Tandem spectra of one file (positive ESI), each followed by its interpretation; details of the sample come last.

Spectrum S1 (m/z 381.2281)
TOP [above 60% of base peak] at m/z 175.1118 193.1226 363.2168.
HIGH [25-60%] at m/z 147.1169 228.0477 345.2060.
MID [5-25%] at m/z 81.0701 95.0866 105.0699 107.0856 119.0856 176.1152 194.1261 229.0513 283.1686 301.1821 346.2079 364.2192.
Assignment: Ion C21H33O6+, likely [M+H]+ of C21H32O6; structure open. Confidence 0.75. RT = 3.2 min.
Peaks:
  363.2168 C21H31O5+ (H2O lost)
  345.2060 C21H29O4+ (2 H2O lost)
  301.1821 C19H25O3+ (C2H8O3 lost)
  283.1686 C19H23O2+ (C2H10O4 lost)
  193.1226 C12H17O2+ (C9H16O4 lost)
  175.1118 C12H15O+
  147.1169 C11H15+
  119.0856 C9H11+
  107.0856 C8H11+
  105.0699 C8H9+
  95.0866 C7H11+
  81.0701 C6H9+

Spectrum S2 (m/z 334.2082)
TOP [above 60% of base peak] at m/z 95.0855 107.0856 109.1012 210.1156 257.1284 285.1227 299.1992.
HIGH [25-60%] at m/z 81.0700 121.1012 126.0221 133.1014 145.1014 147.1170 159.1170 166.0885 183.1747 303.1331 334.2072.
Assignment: Best ion formula, uncertain: C20H29O4+. The selected precursor is its M+1 isotope peak. Confidence 0.84. RT = 3.2 min

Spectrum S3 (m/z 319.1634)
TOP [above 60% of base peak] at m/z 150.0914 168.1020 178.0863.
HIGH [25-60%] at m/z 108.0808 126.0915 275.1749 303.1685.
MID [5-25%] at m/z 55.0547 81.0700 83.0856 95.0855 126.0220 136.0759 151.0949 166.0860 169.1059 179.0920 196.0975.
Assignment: Best ion formula, uncertain: C17H23N2O4+. Confidence 0.72. RT = 3.2 min.
Peaks:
  275.1749 C16H23N2O2+ (CO2 lost)
  196.0975 C10H14NO3+ (C7H9NO lost)
  178.0863 C10H12NO2+ (C7H11NO2 lost)
  168.1020 C9H14NO2+ (C8H9NO2 lost)
  166.0860 C9H12NO2+ (C8H11NO2 lost)
  150.0914 C9H12NO+ (C8H11NO3 lost)
  136.0759 C8H10NO+ (C9H13NO3 lost)
  126.0915 C7H12NO+ (C10H11NO3 lost)
  108.0808 C7H10N+
  95.0855 C7H11+
  83.0856 C6H11+
  81.0700 C6H9+
  55.0547 C4H7+

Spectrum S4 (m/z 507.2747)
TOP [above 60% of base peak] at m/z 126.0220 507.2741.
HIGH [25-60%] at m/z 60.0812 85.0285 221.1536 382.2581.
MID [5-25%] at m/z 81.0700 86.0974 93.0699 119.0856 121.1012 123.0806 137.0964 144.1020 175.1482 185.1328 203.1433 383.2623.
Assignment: Ion C23H43N2O8S+, likely [M+H]+ of C23H42N2O8S; structure open. Confidence 0.78. RT = 3.2 min.
Peaks:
  507.2741 C23H43N2O8S+ (precursor)
  382.2581 C21H36NO5+ (C2H7NO3S lost)
  221.1536 C14H21O2+
  203.1433 C14H19O+
  185.1328 C14H17+
  175.1482 C13H19+
  144.1020 C7H14NO2+
  137.0964 C9H13O+
  126.0220 C2H8NO3S+
  123.0806 C8H11O+
  121.1012 C9H13+
  119.0856 C9H11+
  93.0699 C7H9+
  86.0974 C5H12N+
  85.0285 C4H5O2+
  81.0700 C6H9+
  60.0812 C3H10N+
Chance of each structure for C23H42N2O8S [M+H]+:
  C[N+](C)(C)CC(CC(=O)[O-])OC(=O)CCCCCCCC=CCCCC(=O)NCCS(=O)(=O)O (in silico) 0.11
  something else 0.89

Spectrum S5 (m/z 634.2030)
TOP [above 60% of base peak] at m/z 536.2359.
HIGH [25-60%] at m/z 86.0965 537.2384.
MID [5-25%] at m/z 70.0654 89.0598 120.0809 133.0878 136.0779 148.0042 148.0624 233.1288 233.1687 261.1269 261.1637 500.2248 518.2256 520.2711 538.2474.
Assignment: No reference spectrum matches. No confident formula. Fragments with one fitting formula: 120.0809 C8H10N+, 89.0598 C4H9O2+, 86.0965 C5H12N+, 70.0654 C4H8N+. RT = 3.2 min

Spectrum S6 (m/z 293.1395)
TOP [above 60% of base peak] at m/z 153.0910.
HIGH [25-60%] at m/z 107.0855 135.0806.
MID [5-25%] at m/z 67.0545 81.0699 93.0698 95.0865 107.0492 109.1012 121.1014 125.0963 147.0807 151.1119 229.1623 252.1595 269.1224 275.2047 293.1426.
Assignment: Ion C16H21O5+, likely [M+H]+ of C16H20O5; structure open. Confidence 0.71. RT = 3.2 min.
Peaks:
  153.0910 C9H13O2+ (C7H8O3 lost)
  151.1119 C10H15O+ (C6H6O4 lost)
  147.0807 C10H11O+ (C6H10O4 lost)
  135.0806 C9H11O+ (C7H10O4 lost)
  125.0963 C8H13O+ (C8H8O4 lost)
  121.1014 C9H13+ (C7H8O5 lost)
  109.1012 C8H13+ (C8H8O5 lost)
  107.0855 C8H11+ (C8H10O5 lost)
  107.0492 C7H7O+ (C9H14O4 lost)
  95.0865 C7H11+ (C9H10O5 lost)
  93.0698 C7H9+
  81.0699 C6H9+
  67.0545 C5H7+

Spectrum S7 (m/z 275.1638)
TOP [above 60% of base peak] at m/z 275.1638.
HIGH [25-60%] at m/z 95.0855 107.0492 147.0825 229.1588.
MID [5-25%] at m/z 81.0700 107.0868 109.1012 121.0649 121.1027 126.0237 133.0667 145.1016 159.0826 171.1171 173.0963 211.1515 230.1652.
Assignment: Ion formula C17H23O3+; adduct and structure open. Class: Prenol lipids. Confidence 1.00. RT = 3.2 min.
Peaks:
  275.1638 C17H23O3+ (precursor)
  230.1652 C16H22O+•
  229.1588 C16H21O+ (CH2O2 lost)
  173.0963 C12H13O+ (C5H10O2 lost)
  171.1171 C13H15+ (C4H8O3 lost)
  145.1016 C11H13+ (C6H10O3 lost)
  121.0649 C8H9O+ (C9H14O2 lost)
  109.1012 C8H13+ (C9H10O3 lost)
  107.0868 C8H11+ (C9H12O3 lost)
  107.0492 C7H7O+ (C10H16O2 lost)
  95.0855 C7H11+ (C10H12O3 lost)
  81.0700 C6H9+ (C11H14O3 lost)

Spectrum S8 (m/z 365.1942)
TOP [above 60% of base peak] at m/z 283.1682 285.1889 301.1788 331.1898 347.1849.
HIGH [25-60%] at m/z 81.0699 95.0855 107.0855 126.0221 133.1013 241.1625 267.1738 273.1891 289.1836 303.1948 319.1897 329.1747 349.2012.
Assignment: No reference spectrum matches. No confident formula. Mass differences fit H2O to 347.1849, 2 H2O to 329.1747, CH2O2 to 319.1897, CH2O2 + H2O to 301.1788. Fragments with one fitting formula: 133.1013 C10H13+, 107.0855 C8H11+, 95.0855 C7H11+, 81.0699 C6H9+. RT = 3.2 min

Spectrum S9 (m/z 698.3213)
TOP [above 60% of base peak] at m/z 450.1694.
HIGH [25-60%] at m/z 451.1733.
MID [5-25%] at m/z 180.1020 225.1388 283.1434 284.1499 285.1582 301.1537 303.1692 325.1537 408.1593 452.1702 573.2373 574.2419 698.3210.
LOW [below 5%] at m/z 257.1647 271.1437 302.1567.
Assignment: Ion C35H48N5O8S+, likely [M+H]+ of C35H47N5O8S; structure open. Class: Tetrapyrroles and derivatives. Confidence 0.85. RT = 3.2 min.
Peaks:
  698.3210 C35H48N5O8S+ (precursor)
  574.2419 C33H36NO8+ (C2H12N4S lost)
  573.2373 C28H37N4O7S+ (C7H11NO lost)
  452.1702 C25H26NO7+
  408.1593 C19H26N3O5S+
  257.1647 C16H21N2O+
  180.1020 C10H14NO2+

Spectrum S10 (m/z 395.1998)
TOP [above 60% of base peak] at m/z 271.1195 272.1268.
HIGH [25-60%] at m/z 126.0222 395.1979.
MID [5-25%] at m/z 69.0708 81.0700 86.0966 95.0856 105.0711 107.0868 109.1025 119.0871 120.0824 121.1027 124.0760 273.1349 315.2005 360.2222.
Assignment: Best ion formula, uncertain: C23H27N2O4+. Confidence 0.81. RT = 3.2 min.
Peaks:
  395.1979 C23H27N2O4+ (precursor)
  273.1349 C16H19NO3+•
  272.1268 C16H18NO3+ (C7H9NO lost)
  271.1195 C16H17NO3+•
  124.0760 C7H10NO+
  109.1025 C8H13+
  107.0868 C8H11+
  105.0711 C8H9+
  95.0856 C7H11+
  86.0966 C5H12N+
  81.0700 C6H9+
  69.0708 C5H9+

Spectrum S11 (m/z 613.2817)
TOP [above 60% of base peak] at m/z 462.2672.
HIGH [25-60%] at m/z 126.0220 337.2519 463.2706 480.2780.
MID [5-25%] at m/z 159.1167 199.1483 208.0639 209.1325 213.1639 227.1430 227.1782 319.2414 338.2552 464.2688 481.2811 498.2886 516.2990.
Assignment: Tentatively 3-Sulfocholyltaurine, CC(CCC(=O)NCCS(=O)(=O)O)C1CCC2C3C(O)CC4CC(OS(=O)(=O)O)CCC4(C)C3CC(O)C12C or a related isomer (C26H45NO10S2, [M+NH4]+). Class: Steroids and steroid derivatives. Confidence 0.52. RT = 3.2 min.
Peaks:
  516.2990 C26H46NO7S+ (H3NO3S lost)
  498.2886 C23H48NO6S2+ (C3HNO4 lost)
  227.1782 C17H23+
  227.1430 C16H19O+
  213.1639 C16H21+
  208.0639 C7H14NO4S+
  199.1483 C15H19+
  159.1167 C12H15+
  126.0220 C2H8NO3S+
Chance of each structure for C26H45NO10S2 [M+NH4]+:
  3-Sulfocholyltaurine, CC(CCC(=O)NCCS(=O)(=O)O)C1CCC2C3C(O)CC4CC(OS(=O)(=O)O)CCC4(C)C3CC(O)C12C 0.28
  CC(CCC(=O)NCCS(=O)(=O)O)C1CCC2C3C(OS(=O)(=O)O)CC4CC(O)CCC4(C)C3CC(O)C12C 0.14
  CC(CCC(=O)NCCS(=O)(=O)O)C1CCC2C3C(O)CC4CC(O)CCC4(C)C3CC(OS(=O)(=O)O)C12C (in silico) 0.03
  something else 0.55

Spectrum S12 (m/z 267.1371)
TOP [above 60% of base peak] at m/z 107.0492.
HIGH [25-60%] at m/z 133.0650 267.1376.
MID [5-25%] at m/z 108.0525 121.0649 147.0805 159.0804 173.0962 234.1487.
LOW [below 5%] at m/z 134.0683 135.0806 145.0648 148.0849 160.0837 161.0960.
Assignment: Ion C18H19O2+, likely [M+H]+ of C18H18O2; structure open. Confidence 0.78. RT = 3.2 min.
Peaks:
  267.1376 C18H19O2+ (precursor)
  173.0962 C12H13O+ (C6H6O lost)
  159.0804 C11H11O+ (C7H8O lost)
  147.0805 C10H11O+ (C8H8O lost)
  133.0650 C9H9O+ (C9H10O lost)
  121.0649 C8H9O+ (C10H10O lost)
  107.0492 C7H7O+ (C11H12O lost)
Chance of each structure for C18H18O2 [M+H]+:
  4b,5,6,10b,11,12-hexahydrochrysene-2,8-diol, Oc1ccc2c(c1)CCC1c3ccc(O)cc3CCC21 0.08
  Oc1ccc2c(c1)CCC1(C2)Cc2ccc(O)cc2C1 0.05
  Oc1ccc2c(c1)CC1(CC2)Cc2ccc(O)cc2C1 0.04
  something else 0.83

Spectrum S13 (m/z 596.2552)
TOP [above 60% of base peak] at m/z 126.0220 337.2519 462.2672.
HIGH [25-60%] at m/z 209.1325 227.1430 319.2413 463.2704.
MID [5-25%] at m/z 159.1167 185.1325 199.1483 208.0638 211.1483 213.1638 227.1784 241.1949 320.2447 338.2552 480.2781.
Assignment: Tentatively 3-Sulfocholyltaurine, CC(CCC(=O)NCCS(=O)(=O)O)C1CCC2C3C(O)CC4CC(OS(=O)(=O)O)CCC4(C)C3CC(O)C12C or a related isomer (C26H45NO10S2, [M+H]+). Class: Steroids and steroid derivatives. Confidence 0.52. RT = 3.3 min.
Peaks:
  462.2672 C22H40NO9+ (C4H6OS2 lost)
  337.2519 C24H33O+
  319.2413 C24H31+
  241.1949 C18H25+
  227.1784 C17H23+
  227.1430 C16H19O+
  213.1638 C16H21+
  211.1483 C16H19+
  209.1325 C16H17+
  208.0638 C7H14NO4S+
  199.1483 C15H19+
  185.1325 C14H17+
  159.1167 C12H15+
  126.0220 C2H8NO3S+
Chance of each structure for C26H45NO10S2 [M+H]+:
  3-Sulfocholyltaurine, CC(CCC(=O)NCCS(=O)(=O)O)C1CCC2C3C(O)CC4CC(OS(=O)(=O)O)CCC4(C)C3CC(O)C12C 0.40
  CC(CCC(=O)NCCS(=O)(=O)O)C1CCC2C3C(OS(=O)(=O)O)CC4CC(O)CCC4(C)C3CC(O)C12C 0.13
  CC(CCC(=O)NCCS(=O)(=O)O)C1CCC2C3C(OS(=O)(=O)O)C(O)C4CC(O)CCC4(C)C3CCC12C 0.06
  something else 0.41

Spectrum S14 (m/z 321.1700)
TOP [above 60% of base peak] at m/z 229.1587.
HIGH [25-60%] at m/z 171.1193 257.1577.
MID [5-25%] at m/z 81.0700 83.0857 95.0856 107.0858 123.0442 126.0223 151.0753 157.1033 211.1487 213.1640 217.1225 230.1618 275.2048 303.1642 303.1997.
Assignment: Ion C18H25O5+, likely [M+H]+ of C18H24O5; structure open. This scan alone may not settle the call. Confidence 0.90. RT = 3.3 min.
Peaks:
  229.1587 C16H21O+ (C2H4O4 lost)
  217.1225 C14H17O2+ (C4H8O3 lost)
  213.1640 C16H21+ (C2H4O5 lost)
  211.1487 C16H19+ (C2H6O5 lost)
  151.0753 C9H11O2+ (C9H14O3 lost)
  123.0442 C7H7O2+ (C11H18O3 lost)
  107.0858 C8H11+
  95.0856 C7H11+
  83.0857 C6H11+
  81.0700 C6H9+

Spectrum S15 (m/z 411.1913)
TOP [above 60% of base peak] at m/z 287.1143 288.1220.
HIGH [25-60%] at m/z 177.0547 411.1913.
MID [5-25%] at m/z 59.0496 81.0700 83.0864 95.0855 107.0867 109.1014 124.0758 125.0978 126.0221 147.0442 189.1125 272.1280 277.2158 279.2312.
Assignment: Tentatively COc1cc(C=CC(=O)NCCCCNC(=O)C=Cc2ccc(O)cc2)ccc1O (C23H26N2O5, [M+H]+). Class: Cinnamic acids and derivatives. This scan alone may not settle the call. Confidence 0.66. RT = 3.3 min.
Peaks:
  411.1913 C23H27N2O5+ (precursor)
  288.1220 C16H18NO4+ (C7H9NO lost)
  287.1143 C16H17NO4+•
  272.1280 C16H18NO3+ (C7H9NO2 lost)
  189.1125 C9H17O4+
  177.0547 C10H9O3+
  147.0442 C9H7O2+
  124.0758 C7H10NO+
  109.1014 C8H13+
  107.0867 C8H11+
  95.0855 C7H11+
  83.0864 C6H11+
  81.0700 C6H9+
  59.0496 C3H7O+
Chance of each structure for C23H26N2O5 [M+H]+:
  COc1cc(C=CC(=O)NCCCCNC(=O)C=Cc2ccc(O)cc2)ccc1O 0.66
  Coumaroyl feruloylputrescine, COc1cc(C=CC(=O)N(CCCCN)C(=O)C=Cc2ccc(O)cc2)ccc1O 0.03
  something else 0.31

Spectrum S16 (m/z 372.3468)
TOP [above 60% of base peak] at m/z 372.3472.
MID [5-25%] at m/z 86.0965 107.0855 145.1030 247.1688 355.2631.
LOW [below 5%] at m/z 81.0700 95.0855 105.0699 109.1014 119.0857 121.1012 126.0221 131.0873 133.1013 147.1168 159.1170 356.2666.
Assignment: Best ion formula, uncertain: C22H46NO3+. This scan alone may not settle the call. Confidence 0.87. RT = 3.3 min.
Peaks:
  372.3472 C22H46NO3+ (precursor)
  159.1170 C12H15+
  147.1168 C11H15+
  133.1013 C10H13+
  121.1012 C9H13+
  119.0857 C9H11+
  109.1014 C8H13+
  107.0855 C8H11+
  105.0699 C8H9+
  95.0855 C7H11+
  86.0965 C5H12N+
  81.0700 C6H9+

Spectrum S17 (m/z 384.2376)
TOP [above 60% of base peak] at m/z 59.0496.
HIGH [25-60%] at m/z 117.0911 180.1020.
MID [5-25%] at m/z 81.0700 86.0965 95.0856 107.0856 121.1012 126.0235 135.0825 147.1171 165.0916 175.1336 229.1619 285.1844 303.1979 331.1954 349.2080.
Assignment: Best ion formula, uncertain: C20H34NO6+. Confidence 0.70. RT = 3.3 min.
Peaks:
  303.1979 C19H27O3+ (CH7NO3 lost)
  285.1844 C19H25O2+ (CH9NO4 lost)
  180.1020 C10H14NO2+
  175.1336 C9H19O3+
  165.0916 C10H13O2+
  147.1171 C11H15+
  121.1012 C9H13+
  117.0911 C6H13O2+
  107.0856 C8H11+
  95.0856 C7H11+
  81.0700 C6H9+
  59.0496 C3H7O+

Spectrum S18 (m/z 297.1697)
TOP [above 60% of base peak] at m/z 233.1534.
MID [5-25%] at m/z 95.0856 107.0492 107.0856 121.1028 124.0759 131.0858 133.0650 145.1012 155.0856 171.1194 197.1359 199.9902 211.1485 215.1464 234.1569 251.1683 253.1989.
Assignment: Ion C16H25O5+, likely [M+H]+ of C16H24O5; structure open. Confidence 0.89. RT = 3.3 min.
Peaks:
  233.1534 C15H21O2+ (CH2O2 + H2O lost)
  155.0856 C12H11+ (C4H14O5 lost)
  145.1012 C11H13+ (C5H12O5 lost)
  133.0650 C9H9O+ (C7H16O4 lost)
  131.0858 C10H11+ (C6H14O5 lost)
  107.0856 C8H11+ (C8H14O5 lost)
  107.0492 C7H7O+ (C9H18O4 lost)
  95.0856 C7H11+

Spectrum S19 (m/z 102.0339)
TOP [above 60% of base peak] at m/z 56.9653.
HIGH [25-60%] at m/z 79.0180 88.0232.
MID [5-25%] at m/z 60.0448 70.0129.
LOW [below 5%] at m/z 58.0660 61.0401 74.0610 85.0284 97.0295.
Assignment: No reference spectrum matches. No confident formula. RT = 3.3 min

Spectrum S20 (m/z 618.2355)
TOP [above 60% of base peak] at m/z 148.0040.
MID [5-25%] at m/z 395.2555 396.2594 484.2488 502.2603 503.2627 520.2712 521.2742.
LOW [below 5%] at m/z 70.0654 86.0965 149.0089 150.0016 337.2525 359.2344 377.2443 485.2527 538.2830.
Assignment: Tentatively 3-Sulfocholyltaurine, CC(CCC(=O)NCCS(=O)(=O)O)C1CCC2C3C(O)CC4CC(OS(=O)(=O)O)CCC4(C)C3CC(O)C12C or a related isomer (C26H45NO10S2, [M+Na]+). Class: Steroids and steroid derivatives. Confidence 0.52. RT = 3.3 min.
Peaks:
  538.2830 C26H45NNaO7S+ (SO3 lost)
  520.2712 C26H43NNaO6S+ (H2O4S lost)
  86.0965 C5H12N+
  70.0654 C4H8N+
Chance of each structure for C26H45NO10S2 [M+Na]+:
  3-Sulfocholyltaurine, CC(CCC(=O)NCCS(=O)(=O)O)C1CCC2C3C(O)CC4CC(OS(=O)(=O)O)CCC4(C)C3CC(O)C12C 0.14
  CC(CCC(=O)NCCS(=O)(=O)O)C1CCC2C3C(OS(=O)(=O)O)CC4CC(O)CCC4(C)C3CC(O)C12C 0.09
  CC(CCC(=O)NCCS(=O)(=O)O)C1CCC2C3C(OS(=O)(=O)O)C(O)C4CC(O)CCC4(C)C3CCC12C 0.07
  something else 0.70

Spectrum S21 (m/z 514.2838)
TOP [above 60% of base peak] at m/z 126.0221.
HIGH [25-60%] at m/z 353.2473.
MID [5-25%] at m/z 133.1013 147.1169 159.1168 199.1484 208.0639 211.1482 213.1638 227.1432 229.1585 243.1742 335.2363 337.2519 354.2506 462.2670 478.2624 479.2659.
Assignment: Tentatively 7-oxo-taurodeoxycholate, CC(CCC(=O)NCCS(=O)(=O)O)C1CCC2C3C(=O)CC4CC(O)CCC4(C)C3CC(O)C12C (C26H43NO7S, [M+H]+). Confidence 0.50. RT = 3.3 min.
Peaks:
  478.2624 C26H40NO5S+ (2 H2O lost)
  353.2473 C24H33O2+ (C2H11NO5S lost)
  337.2519 C24H33O+ (C2H11NO6S lost)
  335.2363 C24H31O+ (C2H13NO6S lost)
  243.1742 C17H23O+
  229.1585 C16H21O+
  227.1432 C16H19O+
  213.1638 C16H21+
  211.1482 C16H19+
  208.0639 C7H14NO4S+
  199.1484 C15H19+
  159.1168 C12H15+
  147.1169 C11H15+
  133.1013 C10H13+
  126.0221 C2H8NO3S+
Chance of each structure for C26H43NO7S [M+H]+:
  7-oxo-taurodeoxycholate, CC(CCC(=O)NCCS(=O)(=O)O)C1CCC2C3C(=O)CC4CC(O)CCC4(C)C3CC(O)C12C 0.50
  something else 0.50

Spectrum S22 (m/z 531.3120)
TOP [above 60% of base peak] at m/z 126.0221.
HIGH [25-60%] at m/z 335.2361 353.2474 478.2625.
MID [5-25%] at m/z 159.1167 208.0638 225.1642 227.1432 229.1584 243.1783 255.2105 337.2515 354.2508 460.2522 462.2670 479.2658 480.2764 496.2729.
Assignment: Best ion formula, uncertain: C26H47N2O7S+. Class: Steroids and steroid derivatives. Confidence 0.67. RT = 3.3 min.
Peaks:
  496.2729 C26H42NO6S+ (H2O + NH3 lost)
  478.2625 C26H40NO5S+ (2 H2O + NH3 lost)
  460.2522 C26H38NO4S+ (H9NO3 lost)
  255.2105 C19H27+
  243.1783 C14H27OS+
  229.1584 C16H21O+
  227.1432 C16H19O+
  225.1642 C17H21+
  208.0638 C7H14NO4S+
  159.1167 C12H15+
  126.0221 C2H8NO3S+
Chance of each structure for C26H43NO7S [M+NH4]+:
  CC(CCC(=O)NCCS(=O)(=O)O)C1CCC2C3C(=O)C(O)C4CC(O)CCC4(C)C3CCC12C (in silico) 0.14
  something else 0.86

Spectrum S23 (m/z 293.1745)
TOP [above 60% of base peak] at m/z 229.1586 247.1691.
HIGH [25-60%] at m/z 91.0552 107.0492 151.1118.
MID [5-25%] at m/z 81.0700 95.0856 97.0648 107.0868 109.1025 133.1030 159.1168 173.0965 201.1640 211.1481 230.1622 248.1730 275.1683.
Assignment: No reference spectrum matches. No confident formula. Mass differences fit CH2O2 to 247.1691, CH2O2 + H2O to 229.1586. Fragments with one fitting formula: 159.1168 C12H15+, 95.0856 C7H11+, 91.0552 C7H7+, 81.0700 C6H9+. RT = 3.4 min

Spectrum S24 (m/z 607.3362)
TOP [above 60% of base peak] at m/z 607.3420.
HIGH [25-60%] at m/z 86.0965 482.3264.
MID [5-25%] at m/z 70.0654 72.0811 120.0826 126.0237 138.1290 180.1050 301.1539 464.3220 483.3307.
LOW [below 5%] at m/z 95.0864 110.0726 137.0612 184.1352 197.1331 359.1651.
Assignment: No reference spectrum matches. No confident formula. Fragments with one fitting formula: 138.1290 C9H16N+, 95.0864 C7H11+, 86.0965 C5H12N+, 72.0811 C4H10N+, 70.0654 C4H8N+. RT = 3.4 min

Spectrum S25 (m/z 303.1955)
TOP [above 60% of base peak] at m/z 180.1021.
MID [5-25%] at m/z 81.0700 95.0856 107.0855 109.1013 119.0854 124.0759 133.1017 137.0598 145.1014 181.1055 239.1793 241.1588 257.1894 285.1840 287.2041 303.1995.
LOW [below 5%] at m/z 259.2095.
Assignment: Best ion formula, uncertain: C19H27O3+. Much of the strong signal is not assigned to this ion. RT = 3.4 min

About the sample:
Sample origin: Mus musculus
MS platform: Q-Exactive
Preparation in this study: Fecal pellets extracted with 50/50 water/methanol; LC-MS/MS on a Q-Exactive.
Run details: latitude and longitude as deposited: 32.84 N, 117.26 W; time: collection 6; setting: In chamber; medium: high-fat diet; genotype: LDLR knockout; material: feces; treatment: intermittent hypoxia (IHH); dose: 4 weeks; extract: 50/50 water/methanol; cage: 9
Dataset: Mouse Fecal Metabolites
